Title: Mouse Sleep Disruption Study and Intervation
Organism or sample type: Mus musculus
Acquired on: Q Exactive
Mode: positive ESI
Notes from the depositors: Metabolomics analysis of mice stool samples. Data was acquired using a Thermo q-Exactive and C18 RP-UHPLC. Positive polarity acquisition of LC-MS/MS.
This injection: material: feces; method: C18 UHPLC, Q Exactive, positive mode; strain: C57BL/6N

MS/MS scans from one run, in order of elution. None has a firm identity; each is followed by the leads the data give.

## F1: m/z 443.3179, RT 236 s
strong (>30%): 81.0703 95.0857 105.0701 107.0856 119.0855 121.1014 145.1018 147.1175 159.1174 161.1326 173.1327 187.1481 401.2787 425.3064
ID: Neutral losses: H2O to 425.3064. By mass alone: 173.1327 C13H17+, 161.1326 C12H17+, 159.1174 C12H15+, 147.1175 C11H15+, 145.1018 C11H13+, 121.1014 C9H13+, 119.0855 C9H11+, 107.0856 C8H11+, 105.0701 C8H9+, 95.0857 C7H11+, 81.0703 C6H9+.

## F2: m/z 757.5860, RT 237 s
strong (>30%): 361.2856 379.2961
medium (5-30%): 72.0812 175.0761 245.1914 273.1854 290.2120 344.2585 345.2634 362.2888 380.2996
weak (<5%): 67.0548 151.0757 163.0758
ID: Ion formula probably C44H77N4O6+.
Peak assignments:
- 379.2961: C22H39N2O3+
- 361.2856: C22H37N2O2+
- 344.2585: C22H34NO2+
- 290.2120: C18H28NO2+
- 273.1854: C18H25O2+
- 245.1914: C17H25O+
- 175.0761: C11H11O2+
- 163.0758: C10H11O2+
- 72.0812: C4H10N+
- 67.0548: C5H7+

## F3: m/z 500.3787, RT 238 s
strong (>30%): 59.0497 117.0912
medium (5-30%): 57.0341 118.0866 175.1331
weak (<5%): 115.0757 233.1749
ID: Likely PPG (8), CC(O)COC(C)COC(C)COC(C)COC(C)COC(C)COC(C)COC(C)CO (C24H50O9, [M+NH4]+). Class: Organooxygen compounds.
Structure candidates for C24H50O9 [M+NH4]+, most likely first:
- 72% PPG (8), CC(O)COC(C)COC(C)COC(C)COC(C)COC(C)COC(C)COC(C)CO
- 6% CC(O)COC(C)COC(C)COC(C)COCC(C)OCC(C)OCC(C)OCC(C)O
- 22% other
Peak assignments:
- 233.1749: C12H25O4+
- 175.1331: C9H19O3+
- 117.0912: C6H13O2+
- 59.0497: C3H7O+
- 57.0341: C3H5O+

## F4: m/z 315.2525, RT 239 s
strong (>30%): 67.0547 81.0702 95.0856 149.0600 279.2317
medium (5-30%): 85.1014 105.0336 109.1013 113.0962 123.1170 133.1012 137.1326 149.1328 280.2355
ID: A weak lead: FA 18:1;O2, C18H34O4, [M+H]+.
Peak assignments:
- 279.2317: C18H31O2+ (2 H2O lost)
- 149.1328: C11H17+
- 137.1326: C10H17+
- 133.1012: C10H13+
- 123.1170: C9H15+
- 113.0962: C7H13O+
- 109.1013: C8H13+
- 105.0336: C7H5O+
- 95.0856: C7H11+
- 85.1014: C6H13+
- 81.0702: C6H9+
- 67.0547: C5H7+

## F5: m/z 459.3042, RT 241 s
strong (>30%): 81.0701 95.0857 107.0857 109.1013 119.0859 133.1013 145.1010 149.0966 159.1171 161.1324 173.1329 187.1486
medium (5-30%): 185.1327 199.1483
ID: By mass alone: 173.1329 C13H17+, 161.1324 C12H17+, 159.1171 C12H15+, 149.0966 C10H13O+, 145.1010 C11H13+, 133.1013 C10H13+, 119.0859 C9H11+, 109.1013 C8H13+, 107.0857 C8H11+, 95.0857 C7H11+, 81.0701 C6H9+.

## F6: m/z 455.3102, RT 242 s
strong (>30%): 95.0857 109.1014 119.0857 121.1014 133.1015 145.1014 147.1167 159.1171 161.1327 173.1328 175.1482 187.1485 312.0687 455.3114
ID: By mass alone: 173.1328 C13H17+, 161.1327 C12H17+, 159.1171 C12H15+, 147.1167 C11H15+, 145.1014 C11H13+, 133.1015 C10H13+, 121.1014 C9H13+, 119.0857 C9H11+, 109.1014 C8H13+, 95.0857 C7H11+. Tentative formulas, best first: C24H43N2O6+, score 0.12.

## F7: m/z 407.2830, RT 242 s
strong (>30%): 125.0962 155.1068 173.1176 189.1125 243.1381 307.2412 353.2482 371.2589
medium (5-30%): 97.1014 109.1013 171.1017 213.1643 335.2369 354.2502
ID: By mass alone: 109.1013 C8H13+, 97.1014 C7H13+.

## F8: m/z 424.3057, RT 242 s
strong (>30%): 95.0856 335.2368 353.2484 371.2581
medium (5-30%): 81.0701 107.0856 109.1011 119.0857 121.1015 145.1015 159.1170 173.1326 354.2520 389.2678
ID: Likely 3-Dehydrocholic acid, CC(CCC(=O)O)C1CCC2C3C(O)CC4CC(=O)CCC4(C)C3CC(O)C12C or a close isomer (C24H38O5, [M+NH4]+). Class: Steroids and steroid derivatives.
Structure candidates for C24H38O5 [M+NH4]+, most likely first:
- 36% 3-Dehydrocholic acid, CC(CCC(=O)O)C1CCC2C3C(O)CC4CC(=O)CCC4(C)C3CC(O)C12C
- 64% other
Peak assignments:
- 389.2678: C24H37O4+ (H2O + NH3 lost)
- 371.2581: C24H35O3+ (2 H2O + NH3 lost)
- 353.2484: C24H33O2+ (H9NO3 lost)
- 335.2368: C24H31O+ (H11NO4 lost)
- 173.1326: C13H17+
- 159.1170: C12H15+
- 145.1015: C11H13+
- 121.1015: C9H13+
- 119.0857: C9H11+
- 109.1011: C8H13+
- 107.0856: C8H11+
- 95.0856: C7H11+
- 81.0701: C6H9+

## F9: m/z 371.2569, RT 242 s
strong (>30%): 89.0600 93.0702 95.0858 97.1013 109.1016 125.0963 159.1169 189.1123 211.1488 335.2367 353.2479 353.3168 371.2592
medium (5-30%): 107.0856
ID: Ion formula probably C24H35O3+. Possibly formed in the source.
Peak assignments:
- 371.2592: C24H35O3+ (precursor)
- 353.2479: C24H33O2+ (H2O lost)
- 335.2367: C24H31O+ (2 H2O lost)
- 211.1488: C16H19+
- 159.1169: C12H15+
- 125.0963: C8H13O+
- 109.1016: C8H13+
- 107.0856: C8H11+
- 97.1013: C7H13+
- 95.0858: C7H11+
- 93.0702: C7H9+

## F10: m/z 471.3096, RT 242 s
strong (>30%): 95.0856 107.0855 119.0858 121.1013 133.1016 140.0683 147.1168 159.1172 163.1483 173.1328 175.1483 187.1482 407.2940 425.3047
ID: C29H43O5+; most likely C29H42O5 as [M+H]+. No structure assigned.
Peak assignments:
- 425.3047: C28H41O3+ (CH2O2 lost)
- 407.2940: C28H39O2+ (CH2O2 + H2O lost)
- 187.1482: C14H19+
- 175.1483: C13H19+
- 173.1328: C13H17+
- 163.1483: C12H19+
- 159.1172: C12H15+
- 147.1168: C11H15+
- 133.1016: C10H13+
- 121.1013: C9H13+
- 119.0858: C9H11+
- 107.0855: C8H11+
- 95.0856: C7H11+

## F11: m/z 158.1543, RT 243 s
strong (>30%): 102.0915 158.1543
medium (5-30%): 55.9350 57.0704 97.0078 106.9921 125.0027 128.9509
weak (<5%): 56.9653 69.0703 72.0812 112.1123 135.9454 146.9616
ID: C9H20NO+; most likely C9H19NO as [M+H]+. No structure assigned.

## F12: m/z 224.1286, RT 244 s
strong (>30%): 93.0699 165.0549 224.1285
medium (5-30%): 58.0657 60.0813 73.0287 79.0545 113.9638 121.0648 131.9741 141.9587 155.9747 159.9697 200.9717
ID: Ion formula probably C12H18NO3+.
Peak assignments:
- 224.1285: C12H18NO3+ (precursor)
- 165.0549: C9H9O3+ (C3H9N lost)
- 121.0648: C8H9O+
- 93.0699: C7H9+
- 79.0545: C6H7+
- 73.0287: C3H5O2+
- 60.0813: C3H10N+
- 58.0657: C3H8N+

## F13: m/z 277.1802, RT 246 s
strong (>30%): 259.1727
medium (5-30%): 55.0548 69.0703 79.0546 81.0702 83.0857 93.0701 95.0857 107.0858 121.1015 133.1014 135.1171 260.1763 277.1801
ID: Ion formula probably C17H25O3+.
Peak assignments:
- 277.1801: C17H25O3+ (precursor)
- 135.1171: C10H15+
- 133.1014: C10H13+
- 121.1015: C9H13+
- 107.0858: C8H11+
- 95.0857: C7H11+
- 93.0701: C7H9+
- 83.0857: C6H11+
- 81.0702: C6H9+
- 79.0546: C6H7+
- 69.0703: C5H9+
- 55.0548: C4H7+

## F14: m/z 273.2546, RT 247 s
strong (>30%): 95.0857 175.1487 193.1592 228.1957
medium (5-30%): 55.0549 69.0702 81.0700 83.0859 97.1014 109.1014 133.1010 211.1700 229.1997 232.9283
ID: By mass alone: 109.1014 C8H13+, 97.1014 C7H13+, 95.0857 C7H11+, 83.0859 C6H11+, 81.0700 C6H9+, 69.0702 C5H9+, 55.0549 C4H7+.

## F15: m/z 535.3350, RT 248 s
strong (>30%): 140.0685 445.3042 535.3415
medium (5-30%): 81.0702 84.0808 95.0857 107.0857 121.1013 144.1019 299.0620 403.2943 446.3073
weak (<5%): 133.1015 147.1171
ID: By mass alone: 121.1013 C9H13+, 107.0857 C8H11+, 95.0857 C7H11+, 84.0808 C5H10N+, 81.0702 C6H9+.

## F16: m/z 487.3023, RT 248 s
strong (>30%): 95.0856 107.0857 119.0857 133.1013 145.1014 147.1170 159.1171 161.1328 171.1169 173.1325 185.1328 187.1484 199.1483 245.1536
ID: Ion formula probably C29H43O6+. This scan alone may not settle the call.
Peak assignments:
- 245.1536: C16H21O2+
- 199.1483: C15H19+
- 187.1484: C14H19+
- 185.1328: C14H17+
- 173.1325: C13H17+
- 171.1169: C13H15+
- 161.1328: C12H17+
- 159.1171: C12H15+
- 147.1170: C11H15+
- 145.1014: C11H13+
- 133.1013: C10H13+
- 119.0857: C9H11+
- 107.0857: C8H11+
- 95.0856: C7H11+

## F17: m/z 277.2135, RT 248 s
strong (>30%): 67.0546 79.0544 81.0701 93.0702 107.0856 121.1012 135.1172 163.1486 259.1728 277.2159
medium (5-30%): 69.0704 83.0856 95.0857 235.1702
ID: By mass alone: 95.0857 C7H11+, 83.0856 C6H11+, 81.0701 C6H9+, 69.0704 C5H9+, 67.0546 C5H7+. Tentative formulas, best first: C13H29N2O4+, score 0.39. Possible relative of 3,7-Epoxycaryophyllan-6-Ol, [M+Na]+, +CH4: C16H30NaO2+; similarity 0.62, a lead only.

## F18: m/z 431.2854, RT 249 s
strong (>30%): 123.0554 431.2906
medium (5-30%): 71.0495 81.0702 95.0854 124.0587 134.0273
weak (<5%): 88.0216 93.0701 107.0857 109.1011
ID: By mass alone: 95.0854 C7H11+, 81.0702 C6H9+, 71.0495 C4H7O+.

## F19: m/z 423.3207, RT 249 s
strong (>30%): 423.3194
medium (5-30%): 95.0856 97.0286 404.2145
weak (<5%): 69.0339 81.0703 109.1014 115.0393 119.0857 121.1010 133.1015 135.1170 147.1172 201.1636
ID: C24H43N2O4+; most likely C24H42N2O4 as [M+H]+. No structure assigned. This scan alone may not settle the call.
Peak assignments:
- 423.3194: C24H43N2O4+ (precursor)
- 201.1636: C15H21+
- 147.1172: C11H15+
- 135.1170: C10H15+
- 133.1015: C10H13+
- 121.1010: C9H13+
- 119.0857: C9H11+
- 115.0393: C5H7O3+
- 109.1014: C8H13+
- 97.0286: C5H5O2+
- 95.0856: C7H11+
- 81.0703: C6H9+
- 69.0339: C4H5O+

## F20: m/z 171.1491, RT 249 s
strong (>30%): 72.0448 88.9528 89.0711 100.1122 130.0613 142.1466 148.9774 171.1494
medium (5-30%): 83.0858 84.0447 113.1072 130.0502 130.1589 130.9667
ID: C9H19N2O+; most likely C9H18N2O as [M+H]+. No structure assigned.
Peak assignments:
- 171.1494: C9H19N2O+ (precursor)
- 113.1072: C6H13N2+ (C3H6O lost)
- 100.1122: C6H14N+ (C3H5NO lost)
- 89.0711: C3H9N2O+ (C6H10 lost)
- 84.0447: C4H6NO+ (C5H13N lost)
- 83.0858: C6H11+ (C3H8N2O lost)
- 72.0448: C3H6NO+ (C6H13N lost)

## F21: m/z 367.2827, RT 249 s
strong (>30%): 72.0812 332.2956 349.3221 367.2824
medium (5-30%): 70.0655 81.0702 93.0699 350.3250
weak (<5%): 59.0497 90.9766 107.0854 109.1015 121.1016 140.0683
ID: By mass alone: 121.1016 C9H13+, 109.1015 C8H13+, 107.0854 C8H11+, 93.0699 C7H9+, 81.0702 C6H9+, 72.0812 C4H10N+, 70.0655 C4H8N+, 59.0497 C3H7O+. Often a marker: 70.0655 (proline immonium); isomers are possible.

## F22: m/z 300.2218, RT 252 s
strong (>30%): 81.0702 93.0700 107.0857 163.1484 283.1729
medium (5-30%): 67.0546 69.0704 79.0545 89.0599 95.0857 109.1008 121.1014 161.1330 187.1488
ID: By mass alone: 163.1484 C12H19+, 121.1014 C9H13+, 107.0857 C8H11+, 95.0857 C7H11+, 93.0700 C7H9+, 89.0599 C4H9O2+, 81.0702 C6H9+, 79.0545 C6H7+, 69.0704 C5H9+, 67.0546 C5H7+. Often a marker: 89.0599 (polyethylene glycol unit); isomers are possible.

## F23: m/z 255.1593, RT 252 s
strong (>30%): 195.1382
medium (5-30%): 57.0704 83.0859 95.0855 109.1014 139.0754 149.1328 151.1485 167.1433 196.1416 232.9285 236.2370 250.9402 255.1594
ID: C14H23O4+; most likely C14H22O4 as [M+H]+. No structure assigned.
Peak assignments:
- 255.1594: C14H23O4+ (precursor)
- 195.1382: C12H19O2+ (C2H4O2 lost)
- 167.1433: C11H19O+ (C3H4O3 lost)
- 151.1485: C11H19+
- 149.1328: C11H17+
- 139.0754: C8H11O2+
- 109.1014: C8H13+
- 95.0855: C7H11+
- 83.0859: C6H11+
- 57.0704: C4H9+

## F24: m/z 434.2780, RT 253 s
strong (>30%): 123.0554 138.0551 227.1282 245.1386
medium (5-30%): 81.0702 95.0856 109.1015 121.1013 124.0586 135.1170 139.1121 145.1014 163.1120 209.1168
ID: Ion formula probably C21H40NO8+. This scan alone may not settle the call.
Peak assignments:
- 245.1386: C12H21O5+
- 227.1282: C12H19O4+
- 209.1168: C12H17O3+
- 163.1120: C11H15O+
- 145.1014: C11H13+
- 139.1121: C9H15O+
- 135.1170: C10H15+
- 121.1013: C9H13+
- 109.1015: C8H13+
- 95.0856: C7H11+
- 81.0702: C6H9+

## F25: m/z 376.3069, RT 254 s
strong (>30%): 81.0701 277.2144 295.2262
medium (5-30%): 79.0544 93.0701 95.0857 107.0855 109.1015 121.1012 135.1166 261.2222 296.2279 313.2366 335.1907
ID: C20H42NO5+; most likely C20H38O5 as [M+NH4]+. No structure assigned. Class: Fatty Acyls. This scan alone may not settle the call.
Peak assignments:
- 313.2366: C18H33O4+ (C2H9NO lost)
- 295.2262: C18H31O3+ (C2H11NO2 lost)
- 261.2222: C18H29O+
- 135.1166: C10H15+
- 121.1012: C9H13+
- 109.1015: C8H13+
- 107.0855: C8H11+
- 95.0857: C7H11+
- 93.0701: C7H9+
- 81.0701: C6H9+
- 79.0544: C6H7+

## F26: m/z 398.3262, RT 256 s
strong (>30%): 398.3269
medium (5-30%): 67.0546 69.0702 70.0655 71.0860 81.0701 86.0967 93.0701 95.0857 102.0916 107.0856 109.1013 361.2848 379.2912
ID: Ion formula C23H44NO4+; adduct and structure open. This scan alone may not settle the call.
Peak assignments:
- 398.3269: C23H44NO4+ (precursor)
- 109.1013: C8H13+
- 107.0856: C8H11+
- 102.0916: C5H12NO+
- 95.0857: C7H11+
- 93.0701: C7H9+
- 86.0967: C5H12N+
- 81.0701: C6H9+
- 71.0860: C5H11+
- 70.0655: C4H8N+
- 69.0702: C5H9+
- 67.0546: C5H7+

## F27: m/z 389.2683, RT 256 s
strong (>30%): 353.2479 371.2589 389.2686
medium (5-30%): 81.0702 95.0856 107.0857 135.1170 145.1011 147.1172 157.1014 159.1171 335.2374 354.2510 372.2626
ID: Likely CC(CCC(=O)O)C1CCC2C3C(O)C(O)C4CC(O)CCC4(C)C3CC(O)C12C or a close isomer (C24H40O6, [M+H-2H2O]+). Class: Steroids and steroid derivatives.
Structure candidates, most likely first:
- 11% 3beta,7alpha,12alpha-Trihydroxychol-5-en-24-oic Acid, CC(CCC(=O)O)C1CCC2C3C(O)C=C4CC(O)CCC4(C)C3CC(O)C12C as [M+H-H2O]+
- 5% CC(CCC(=O)O)C1CCC2C3C(O)C(O)C4CC(O)CCC4(C)C3CC(O)C12C as [M+H-2H2O]+
- 4% CC(CCC(=O)O)C1CCC2C3C(=O)C(O)C4CC(O)CCC4(C)C3CCC12C as [M+H-H2O]+
- 80% other
Peak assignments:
- 389.2686: C24H37O4+ (precursor)
- 371.2589: C24H35O3+ (H2O lost)
- 353.2479: C24H33O2+ (2 H2O lost)
- 335.2374: C24H31O+ (3 H2O lost)
- 159.1171: C12H15+
- 157.1014: C12H13+
- 147.1172: C11H15+
- 145.1011: C11H13+
- 135.1170: C10H15+
- 107.0857: C8H11+
- 95.0856: C7H11+
- 81.0702: C6H9+

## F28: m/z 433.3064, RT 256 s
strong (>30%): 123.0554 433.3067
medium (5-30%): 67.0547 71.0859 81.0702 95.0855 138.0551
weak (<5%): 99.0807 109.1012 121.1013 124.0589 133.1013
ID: Ion formula probably C25H41N2O4+.
Peak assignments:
- 433.3067: C25H41N2O4+ (precursor)
- 138.0551: C7H8NO2+
- 123.0554: C6H7N2O+
- 109.1012: C8H13+
- 99.0807: C6H11O+
- 95.0855: C7H11+
- 81.0702: C6H9+
- 71.0859: C5H11+
- 67.0547: C5H7+

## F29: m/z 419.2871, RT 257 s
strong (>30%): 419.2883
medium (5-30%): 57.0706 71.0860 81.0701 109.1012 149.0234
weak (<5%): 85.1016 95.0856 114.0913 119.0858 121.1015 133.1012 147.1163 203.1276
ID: Ion formula probably C22H40N2NaO4+. This ion alone may not settle the call.
Peak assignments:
- 419.2883: C22H40N2NaO4+ (precursor)
- 203.1276: C10H19O4+
- 149.0234: C8H5O3+
- 147.1163: C11H15+
- 133.1012: C10H13+
- 121.1015: C9H13+
- 119.0858: C9H11+
- 114.0913: C6H12NO+
- 109.1012: C8H13+
- 95.0856: C7H11+
- 85.1016: C6H13+
- 81.0701: C6H9+
- 71.0860: C5H11+
- 57.0706: C4H9+
